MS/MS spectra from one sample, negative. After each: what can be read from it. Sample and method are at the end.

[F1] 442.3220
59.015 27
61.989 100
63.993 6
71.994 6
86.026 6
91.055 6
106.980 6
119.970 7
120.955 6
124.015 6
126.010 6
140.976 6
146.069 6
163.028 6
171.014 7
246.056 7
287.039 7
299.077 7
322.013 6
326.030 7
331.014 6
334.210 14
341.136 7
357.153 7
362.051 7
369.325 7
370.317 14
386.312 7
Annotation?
Unassigned.

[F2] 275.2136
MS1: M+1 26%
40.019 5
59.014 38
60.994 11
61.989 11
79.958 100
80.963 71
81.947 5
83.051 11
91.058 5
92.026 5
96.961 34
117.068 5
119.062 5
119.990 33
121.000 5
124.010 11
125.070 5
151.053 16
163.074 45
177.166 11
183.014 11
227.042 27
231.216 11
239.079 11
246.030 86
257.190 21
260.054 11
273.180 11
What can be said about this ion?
No annotation.

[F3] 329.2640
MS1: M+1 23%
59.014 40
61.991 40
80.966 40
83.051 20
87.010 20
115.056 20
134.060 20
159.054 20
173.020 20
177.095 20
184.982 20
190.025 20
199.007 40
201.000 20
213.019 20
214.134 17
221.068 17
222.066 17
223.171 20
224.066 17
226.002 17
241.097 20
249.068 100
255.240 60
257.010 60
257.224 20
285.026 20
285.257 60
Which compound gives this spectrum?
No annotation.

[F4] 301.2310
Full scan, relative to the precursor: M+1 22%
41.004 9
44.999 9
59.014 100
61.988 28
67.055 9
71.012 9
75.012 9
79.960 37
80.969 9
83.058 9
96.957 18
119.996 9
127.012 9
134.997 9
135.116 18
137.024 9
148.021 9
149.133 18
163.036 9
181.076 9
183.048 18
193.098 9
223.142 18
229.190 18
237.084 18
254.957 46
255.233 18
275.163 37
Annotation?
No confident match or formula.

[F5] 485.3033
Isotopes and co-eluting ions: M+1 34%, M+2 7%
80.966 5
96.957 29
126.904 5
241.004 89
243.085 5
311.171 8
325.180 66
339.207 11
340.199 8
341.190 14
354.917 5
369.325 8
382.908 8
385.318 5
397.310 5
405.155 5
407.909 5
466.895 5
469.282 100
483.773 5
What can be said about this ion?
Candidate ion formulas, none certain: C25H45N2O5S- (score 0.20, explains 70%).

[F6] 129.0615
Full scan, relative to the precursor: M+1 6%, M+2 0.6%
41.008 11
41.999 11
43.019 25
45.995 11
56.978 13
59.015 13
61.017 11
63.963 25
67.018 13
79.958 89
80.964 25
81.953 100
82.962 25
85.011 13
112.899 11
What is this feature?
No confident match or formula.

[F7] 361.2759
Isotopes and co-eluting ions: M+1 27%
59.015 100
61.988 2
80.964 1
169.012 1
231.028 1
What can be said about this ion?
Candidate ion formulas, none certain: C20H41O3S- (score 0.26, explains 83%); C23H37O3- (score 0.15, explains 67%).

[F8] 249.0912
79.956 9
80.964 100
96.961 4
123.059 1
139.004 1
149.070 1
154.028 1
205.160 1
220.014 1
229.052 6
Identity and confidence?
Candidate ion formulas, none certain: C9H17N2O4S- (score 0.37, explains 59%). The spectrum may be mixed.

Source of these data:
Organism or sample type: Haliotis discus hannai
Instrument: ABI Sciex 5600 TripleTOF
Study design: Juvenile Pacific abalone were acclimated at 10 °C or 30 °C for 62 days, then exposed to acute 31 °C heat stress. Hepatopancreas metabolomes were compared before and after heat exposure to study metabolic adaptation to heat.
Treatment: 31 °C acute heat for 3 hours
Material: hepatopancreas
Method: negative ion mode, HILIC
Acclimation: 30 °C for 62 days
Sample: chromatography: HILIC; Acquity UPLC BEH Amide (100 x 2.1mm, 1.7µm)
Title: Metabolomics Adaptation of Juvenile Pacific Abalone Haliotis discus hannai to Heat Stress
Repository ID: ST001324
